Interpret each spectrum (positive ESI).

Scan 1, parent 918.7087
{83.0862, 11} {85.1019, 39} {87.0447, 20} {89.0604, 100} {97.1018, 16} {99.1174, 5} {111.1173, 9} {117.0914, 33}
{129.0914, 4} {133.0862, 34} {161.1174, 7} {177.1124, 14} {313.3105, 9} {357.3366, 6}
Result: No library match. Formula: undetermined. Low-mass fragments fit 133.0862 C6H13O3+, 117.0914 C6H13O2+, 111.1173 C8H15+, 97.1018 C7H13+, 89.0604 C4H9O2+, 87.0447 C4H7O2+, 85.1019 C6H13+, 83.0862 C6H11+. Often a marker: 133.0862 (polyethylene glycol unit), 89.0604 (polyethylene glycol unit); isomers are possible. RT 653 s.

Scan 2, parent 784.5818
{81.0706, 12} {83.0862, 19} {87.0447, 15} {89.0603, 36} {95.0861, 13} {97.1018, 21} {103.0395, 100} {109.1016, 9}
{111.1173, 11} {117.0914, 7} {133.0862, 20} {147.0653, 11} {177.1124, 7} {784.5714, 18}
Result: Likely CCCCCCCCC=CCCCCCCCCOCCOCCOCCOCCOCCOCCOCCOCCOCCOCCOCC(=O)O or a close isomer (C40H78O13, [M+NH4]+). Class: Carboxylic acids and derivatives. RT 638 s.
Peaks: m/z 81.0706 C6H9+; m/z 83.0862 C6H11+; m/z 87.0447 C4H7O2+; m/z 89.0603 C4H9O2+; m/z 95.0861 C7H11+; m/z 97.1018 C7H13+; m/z 103.0395 C4H7O3+; m/z 109.1016 C8H13+; m/z 111.1173 C8H15+; m/z 117.0914 C6H13O2+; m/z 133.0862 C6H13O3+; m/z 147.0653 C6H11O4+; m/z 177.1124 C8H17O4+; m/z 784.5714 precursor
Possible structures for C40H78O13 [M+NH4]+ (probability): 73% CCCCCCCCC=CCCCCCCCCOCCOCCOCCOCCOCCOCCOCCOCCOCCOCCOCC(=O)O; 27% not listed

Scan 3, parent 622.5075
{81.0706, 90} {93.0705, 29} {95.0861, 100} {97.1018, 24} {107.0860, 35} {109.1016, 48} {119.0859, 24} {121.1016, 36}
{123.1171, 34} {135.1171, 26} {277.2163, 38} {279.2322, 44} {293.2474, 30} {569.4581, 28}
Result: Best ion formula, uncertain: C37H68NO6+. RT 634 s.
Peaks: m/z 81.0706 C6H9+; m/z 93.0705 C7H9+; m/z 95.0861 C7H11+; m/z 97.1018 C7H13+; m/z 107.0860 C8H11+; m/z 109.1016 C8H13+; m/z 119.0859 C9H11+; m/z 121.1016 C9H13+; m/z 123.1171 C9H15+; m/z 135.1171 C10H15+; m/z 277.2163 C18H29O2+; m/z 279.2322 C18H31O2+; m/z 293.2474 C19H33O2+; m/z 569.4581 C37H61O4+
Possible structures for C37H64O6 [M+NH4]+ (probability): 10% CCCCCC1OC1CC=CCCCCCCCC(=O)OCOC(=O)CCCCCCCC=CCC1OC1CCCCC; 4% CCCCCCCCCCC(O)C1CCC(C2CCC(C3CCC(CCCCCCCCCC4=CC(C)OC4=O)O3)O2)O1; 4% Chamuvarinin, CCCCCCC1CCCC(C2CCC(C3CCC(C(O)CCCCCCCCCCCCC4=CC(C)OC4=O)O3)O2)O1; 4% CCCCCCCCCCC(O)C1CCC(C2CCC(C(O)CCCCCCCCCC=CCC3=CC(C)OC3=O)O2)O1; 3% CCCCCCCCCCCCC(O)C1CCC(C2CCC(CC=CCCCCCCC(O)CC3=CC(C)OC3=O)O2)O1; 75% not listed

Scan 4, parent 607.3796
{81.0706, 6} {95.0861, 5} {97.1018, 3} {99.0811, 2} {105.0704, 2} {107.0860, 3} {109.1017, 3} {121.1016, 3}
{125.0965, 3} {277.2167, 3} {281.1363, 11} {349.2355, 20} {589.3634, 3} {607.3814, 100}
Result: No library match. Formula: undetermined. Low-mass fragments fit 125.0965 C8H13O+, 121.1016 C9H13+, 109.1017 C8H13+, 107.0860 C8H11+, 105.0704 C8H9+, 99.0811 C6H11O+, 97.1018 C7H13+, 95.0861 C7H11+, 81.0706 C6H9+. RT 588 s.

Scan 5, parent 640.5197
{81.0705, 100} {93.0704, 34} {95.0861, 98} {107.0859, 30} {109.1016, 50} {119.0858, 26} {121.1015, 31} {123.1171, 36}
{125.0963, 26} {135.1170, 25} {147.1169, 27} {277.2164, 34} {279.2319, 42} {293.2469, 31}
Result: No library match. Formula: undetermined. Low-mass fragments fit 147.1169 C11H15+, 135.1170 C10H15+, 125.0963 C8H13O+, 123.1171 C9H15+, 121.1015 C9H13+, 119.0858 C9H11+, 109.1016 C8H13+, 107.0859 C8H11+, 95.0861 C7H11+, 93.0704 C7H9+, 81.0705 C6H9+. RT 630 s.

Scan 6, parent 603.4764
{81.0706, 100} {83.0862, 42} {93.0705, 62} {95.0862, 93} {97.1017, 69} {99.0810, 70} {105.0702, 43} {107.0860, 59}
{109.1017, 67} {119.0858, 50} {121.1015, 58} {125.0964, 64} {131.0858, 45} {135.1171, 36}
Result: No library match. Ranked ion formulas (unconfirmed): C41H63O3+, score 0.60. Assuming C41H63O3+: peaks explained: 135.1171 C10H15+, 131.0858 C10H11+, 125.0964 C8H13O+, 121.1015 C9H13+, 119.0858 C9H11+, 109.1017 C8H13+, 107.0860 C8H11+, 105.0702 C8H9+, 99.0810 C6H11O+, 97.1017 C7H13+, 95.0862 C7H11+, 93.0705 C7H9+, 83.0862 C6H11+, 81.0706 C6H9+. RT 596 s.

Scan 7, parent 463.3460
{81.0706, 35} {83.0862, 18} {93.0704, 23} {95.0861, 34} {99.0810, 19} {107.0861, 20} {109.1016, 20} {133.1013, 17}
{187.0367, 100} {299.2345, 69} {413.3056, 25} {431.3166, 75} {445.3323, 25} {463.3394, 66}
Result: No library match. Formula: undetermined. Low-mass fragments fit 133.1013 C10H13+, 109.1016 C8H13+, 107.0861 C8H11+, 99.0810 C6H11O+, 95.0861 C7H11+, 93.0704 C7H9+, 83.0862 C6H11+, 81.0706 C6H9+. RT 603 s.

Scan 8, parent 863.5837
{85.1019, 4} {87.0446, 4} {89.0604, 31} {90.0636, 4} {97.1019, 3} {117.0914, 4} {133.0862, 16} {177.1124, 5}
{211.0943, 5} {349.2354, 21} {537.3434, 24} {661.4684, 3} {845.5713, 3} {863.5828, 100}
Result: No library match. Formula: undetermined. Mass differences fit H2O to 845.5713. Low-mass fragments fit 133.0862 C6H13O3+, 117.0914 C6H13O2+, 97.1019 C7H13+, 89.0604 C4H9O2+, 87.0446 C4H7O2+, 85.1019 C6H13+. Often a marker: 133.0862 (polyethylene glycol unit), 89.0604 (polyethylene glycol unit); isomers are possible. RT 623 s.

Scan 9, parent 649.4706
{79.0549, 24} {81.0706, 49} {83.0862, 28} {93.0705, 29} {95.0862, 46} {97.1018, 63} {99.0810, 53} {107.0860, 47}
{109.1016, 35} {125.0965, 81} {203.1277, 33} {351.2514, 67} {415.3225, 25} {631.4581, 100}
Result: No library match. Formula: undetermined. Low-mass fragments fit 125.0965 C8H13O+, 109.1016 C8H13+, 107.0860 C8H11+, 99.0810 C6H11O+, 97.1018 C7H13+, 95.0862 C7H11+, 93.0705 C7H9+, 83.0862 C6H11+, 81.0706 C6H9+, 79.0549 C6H7+. RT 627 s.

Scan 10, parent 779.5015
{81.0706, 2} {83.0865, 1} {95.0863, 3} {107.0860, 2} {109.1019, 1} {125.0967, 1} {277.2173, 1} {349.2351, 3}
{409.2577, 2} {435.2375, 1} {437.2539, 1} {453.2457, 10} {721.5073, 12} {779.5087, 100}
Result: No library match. Formula: undetermined. Low-mass fragments fit 125.0967 C8H13O+, 109.1019 C8H13+, 107.0860 C8H11+, 95.0863 C7H11+, 83.0865 C6H11+, 81.0706 C6H9+. RT 612 s.

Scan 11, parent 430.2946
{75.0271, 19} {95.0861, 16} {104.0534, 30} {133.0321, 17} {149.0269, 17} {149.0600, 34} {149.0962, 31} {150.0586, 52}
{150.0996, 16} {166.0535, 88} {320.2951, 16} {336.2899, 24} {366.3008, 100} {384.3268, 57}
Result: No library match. Formula: undetermined. Low-mass fragments fit 95.0861 C7H11+. RT 585 s.

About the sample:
Organism or sample type: Mus musculus
Mass spectrometer: Q Exactive
Preparation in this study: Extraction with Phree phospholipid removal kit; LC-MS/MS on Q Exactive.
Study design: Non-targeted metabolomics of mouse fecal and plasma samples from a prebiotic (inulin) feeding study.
Extract: Phree phospholipid removal kit
Material: feces
Treatment: inulin prebiotic
Dataset: Plasma and Fecal Samples
Keywords: metabolomics, plasma
Accession: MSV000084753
